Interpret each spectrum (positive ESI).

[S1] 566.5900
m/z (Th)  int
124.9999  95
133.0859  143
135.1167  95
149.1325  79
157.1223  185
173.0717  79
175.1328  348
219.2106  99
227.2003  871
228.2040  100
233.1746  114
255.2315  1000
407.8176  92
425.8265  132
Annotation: By mass alone: 149.1325 C11H17+. Elutes at 34.2 min.

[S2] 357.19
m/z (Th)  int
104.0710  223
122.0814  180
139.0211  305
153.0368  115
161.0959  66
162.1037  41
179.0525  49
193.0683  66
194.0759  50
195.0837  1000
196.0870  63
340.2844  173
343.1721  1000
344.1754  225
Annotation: By mass alone: 122.0814 C4H12NO3+, 104.0710 C4H10NO2+. Elutes at 34.2 min.

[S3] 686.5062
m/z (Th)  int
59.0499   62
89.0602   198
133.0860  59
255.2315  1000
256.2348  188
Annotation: By mass alone: 89.0602 C4H9O2+, 59.0499 C3H7O+. Elutes at 34.2 min.

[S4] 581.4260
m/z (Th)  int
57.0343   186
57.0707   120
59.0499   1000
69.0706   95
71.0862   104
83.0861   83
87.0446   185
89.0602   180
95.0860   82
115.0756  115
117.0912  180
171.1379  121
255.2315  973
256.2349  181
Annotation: By mass alone: 117.0912 C6H13O2+, 115.0756 C6H11O2+, 95.0860 C7H11+, 89.0602 C4H9O2+, 87.0446 C4H7O2+, 83.0861 C6H11+, 71.0862 C5H11+, 69.0706 C5H9+, 59.0499 C3H7O+, 57.0707 C4H9+, 57.0343 C3H5O+. Elutes at 34.3 min.

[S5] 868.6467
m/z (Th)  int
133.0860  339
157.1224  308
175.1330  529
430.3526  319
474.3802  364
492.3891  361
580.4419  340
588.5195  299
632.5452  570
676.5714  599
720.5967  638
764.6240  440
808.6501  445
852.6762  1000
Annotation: Not annotated. Elutes at 34.3 min.

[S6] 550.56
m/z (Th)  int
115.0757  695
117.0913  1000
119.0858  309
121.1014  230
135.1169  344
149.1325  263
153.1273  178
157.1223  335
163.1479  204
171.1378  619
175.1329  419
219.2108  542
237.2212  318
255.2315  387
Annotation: By mass alone: 149.1325 C11H17+, 135.1169 C10H15+, 121.1014 C9H13+, 119.0858 C9H11+, 117.0913 C6H13O2+, 115.0757 C6H11O2+. Elutes at 34.3 min.

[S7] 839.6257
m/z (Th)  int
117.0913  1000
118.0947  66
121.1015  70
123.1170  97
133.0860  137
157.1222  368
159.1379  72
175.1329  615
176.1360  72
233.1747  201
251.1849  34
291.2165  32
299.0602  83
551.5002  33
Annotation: By mass alone: 123.1170 C9H15+, 121.1015 C9H13+, 117.0913 C6H13O2+. Elutes at 34.3 min.

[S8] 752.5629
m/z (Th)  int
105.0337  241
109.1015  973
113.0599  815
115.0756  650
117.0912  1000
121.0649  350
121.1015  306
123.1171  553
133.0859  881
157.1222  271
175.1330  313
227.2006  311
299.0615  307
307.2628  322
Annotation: By mass alone: 123.1171 C9H15+, 121.1015 C9H13+, 115.0756 C6H11O2+, 109.1015 C8H13+. Elutes at 34.3 min.

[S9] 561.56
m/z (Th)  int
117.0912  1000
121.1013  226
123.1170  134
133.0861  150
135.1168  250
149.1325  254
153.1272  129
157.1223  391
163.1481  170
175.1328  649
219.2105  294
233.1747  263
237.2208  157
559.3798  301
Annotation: By mass alone: 163.1481 C12H19+, 149.1325 C11H17+, 135.1168 C10H15+, 123.1170 C9H15+, 121.1013 C9H13+, 117.0912 C6H13O2+. Elutes at 34.3 min.

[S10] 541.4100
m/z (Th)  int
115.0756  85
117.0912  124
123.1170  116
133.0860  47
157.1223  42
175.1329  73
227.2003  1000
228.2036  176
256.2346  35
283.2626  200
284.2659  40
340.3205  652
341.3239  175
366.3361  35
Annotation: By mass alone: 123.1170 C9H15+, 117.0912 C6H13O2+, 115.0756 C6H11O2+. Elutes at 34.4 min.

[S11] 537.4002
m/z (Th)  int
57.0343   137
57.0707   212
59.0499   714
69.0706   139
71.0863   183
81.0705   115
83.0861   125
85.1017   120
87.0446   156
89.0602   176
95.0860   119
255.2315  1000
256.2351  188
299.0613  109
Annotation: By mass alone: 95.0860 C7H11+, 89.0602 C4H9O2+, 87.0446 C4H7O2+, 85.1017 C6H13+, 83.0861 C6H11+, 81.0705 C6H9+, 71.0863 C5H11+, 69.0706 C5H9+, 59.0499 C3H7O+, 57.0707 C4H9+, 57.0343 C3H5O+. Elutes at 34.4 min.

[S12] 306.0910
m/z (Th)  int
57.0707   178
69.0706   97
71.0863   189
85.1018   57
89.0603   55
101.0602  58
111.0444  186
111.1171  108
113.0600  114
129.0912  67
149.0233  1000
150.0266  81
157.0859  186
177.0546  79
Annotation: By mass alone: 113.0600 C6H9O2+, 111.0444 C6H7O2+, 101.0602 C5H9O2+, 89.0603 C4H9O2+, 85.1018 C6H13+, 71.0863 C5H11+, 69.0706 C5H9+, 57.0707 C4H9+. Elutes at 34.4 min.

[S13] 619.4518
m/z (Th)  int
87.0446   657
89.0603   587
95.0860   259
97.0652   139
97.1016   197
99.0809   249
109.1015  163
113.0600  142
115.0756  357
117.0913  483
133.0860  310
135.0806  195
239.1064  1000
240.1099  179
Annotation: By mass alone: 117.0913 C6H13O2+, 115.0756 C6H11O2+, 113.0600 C6H9O2+, 109.1015 C8H13+, 99.0809 C6H11O+, 97.1016 C7H13+, 97.0652 C6H9O+, 95.0860 C7H11+, 89.0603 C4H9O2+, 87.0446 C4H7O2+. Elutes at 34.4 min.

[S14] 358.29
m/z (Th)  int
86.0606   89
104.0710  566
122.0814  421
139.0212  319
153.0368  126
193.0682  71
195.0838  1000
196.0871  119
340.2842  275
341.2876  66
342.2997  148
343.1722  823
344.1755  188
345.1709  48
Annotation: By mass alone: 122.0814 C4H12NO3+, 104.0710 C4H10NO2+, 86.0606 C4H8NO+. Elutes at 34.4 min.

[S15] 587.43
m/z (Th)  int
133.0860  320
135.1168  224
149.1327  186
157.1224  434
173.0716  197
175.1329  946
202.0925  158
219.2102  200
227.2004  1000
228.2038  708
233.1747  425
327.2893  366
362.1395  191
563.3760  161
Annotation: By mass alone: 149.1327 C11H17+, 135.1168 C10H15+. Elutes at 34.4 min.

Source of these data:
Sample origin: Theonella swinhoei
Acquired on: Q Exactive
Preparation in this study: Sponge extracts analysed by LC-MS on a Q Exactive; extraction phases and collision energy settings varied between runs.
Project: Theonella swinhoei (white chemotype)
Repository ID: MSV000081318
